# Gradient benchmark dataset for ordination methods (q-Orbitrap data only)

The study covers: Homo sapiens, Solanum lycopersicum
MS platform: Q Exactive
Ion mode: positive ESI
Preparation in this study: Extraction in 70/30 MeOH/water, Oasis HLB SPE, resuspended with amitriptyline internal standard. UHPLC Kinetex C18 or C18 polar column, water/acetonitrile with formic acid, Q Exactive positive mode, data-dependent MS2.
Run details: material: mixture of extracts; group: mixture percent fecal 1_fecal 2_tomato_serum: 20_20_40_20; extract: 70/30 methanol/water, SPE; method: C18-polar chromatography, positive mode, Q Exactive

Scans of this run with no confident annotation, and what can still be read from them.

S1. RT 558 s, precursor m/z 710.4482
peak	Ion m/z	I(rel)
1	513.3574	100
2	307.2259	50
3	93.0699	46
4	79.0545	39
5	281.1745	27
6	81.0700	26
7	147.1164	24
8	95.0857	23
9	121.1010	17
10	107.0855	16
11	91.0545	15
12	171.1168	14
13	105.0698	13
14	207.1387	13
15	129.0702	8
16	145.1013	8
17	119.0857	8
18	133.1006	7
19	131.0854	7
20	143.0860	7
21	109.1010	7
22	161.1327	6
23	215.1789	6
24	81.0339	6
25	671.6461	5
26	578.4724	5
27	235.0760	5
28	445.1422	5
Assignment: Fragment formulas: 513.3574 C32H49O5+, 307.2259 C19H31O3+, 93.0699 C7H9+. Likely formula C38H60O11 ([M+NH4]+, ion C38H64NO11+). (p = 0.74)

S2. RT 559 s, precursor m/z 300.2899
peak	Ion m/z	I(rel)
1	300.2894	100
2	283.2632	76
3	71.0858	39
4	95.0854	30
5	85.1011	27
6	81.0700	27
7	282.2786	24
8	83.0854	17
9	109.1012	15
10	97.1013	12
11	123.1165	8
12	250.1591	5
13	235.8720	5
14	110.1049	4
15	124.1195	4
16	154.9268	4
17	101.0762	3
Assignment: Neutral losses: NH3 to 283.2632, H2O to 282.2786. Peaks explained: 283.2632 C18H35O2+, 95.0854 C7H11+, 71.0858 C5H11+. Likely Palmitoylethanolamide, CCCCCCCCCCCCCCCC(=O)NCCO or a close isomer (C18H37NO2, [M+H]+). Likely class: Organonitrogen compounds. (p = 0.89).
Structure candidates for C18H37NO2 [M+H]+, most likely first: Palmitoylethanolamide, CCCCCCCCCCCCCCCC(=O)NCCO: 0.37; 2-aminoethyl hexadecanoate, CCCCCCCCCCCCCCCC(=O)OCCN: 0.04; other: 0.59

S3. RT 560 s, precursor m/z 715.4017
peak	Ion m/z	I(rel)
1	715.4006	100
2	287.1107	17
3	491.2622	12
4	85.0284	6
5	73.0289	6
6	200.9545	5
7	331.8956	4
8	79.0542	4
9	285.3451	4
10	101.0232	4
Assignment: Ion formula probably C38H60NaO11+. This ion alone may not settle the call. (p = 0.70)
